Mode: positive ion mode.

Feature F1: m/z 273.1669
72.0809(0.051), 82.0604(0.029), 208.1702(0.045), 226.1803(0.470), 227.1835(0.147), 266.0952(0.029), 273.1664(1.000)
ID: The ion is C12H26NaO5+. This ion alone may not settle the call. tR 2.9 min.

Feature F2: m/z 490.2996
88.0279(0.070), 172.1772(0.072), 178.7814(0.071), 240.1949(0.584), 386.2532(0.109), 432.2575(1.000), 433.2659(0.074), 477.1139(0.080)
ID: Formula candidates: C24H44NO9+ (69% of fragment height). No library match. tR 3.1 min.

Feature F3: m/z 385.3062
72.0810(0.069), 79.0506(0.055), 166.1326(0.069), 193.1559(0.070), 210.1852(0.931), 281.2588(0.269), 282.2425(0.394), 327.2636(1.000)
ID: Formula candidates: C21H41N2O4+ (87% of fragment height). The first would be C21H40N2O4 as [M+H]+. If C21H41N2O4+: main product ions: 327.2636 C18H35N2O3+, 282.2425 C17H32NO2+, 281.2588 C17H33N2O+, 210.1852 C13H24NO+, 72.0810 C4H10N+. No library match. tR 3.7 min.

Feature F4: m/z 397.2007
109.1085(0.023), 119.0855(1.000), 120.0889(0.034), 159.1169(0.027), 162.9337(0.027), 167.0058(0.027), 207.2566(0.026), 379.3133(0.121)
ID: By mass alone: 119.0855 C9H11+. Formula candidates: C24H29O5+ (50% of fragment height). The first would be C24H28O5 as [M+H]+. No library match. tR 6.6 min.

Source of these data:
Organism or sample type: Homo sapiens
Acquired on: Q Exactive
Time: Visit1
Material: blood plasma
Method: C18 positive mode Q Exactive
Sampling clock time: 17:20
Clinical group: sleep deprivation
Extract: methanol-water (4:1)
Title: ONR Primary - Human-Plasma
Repository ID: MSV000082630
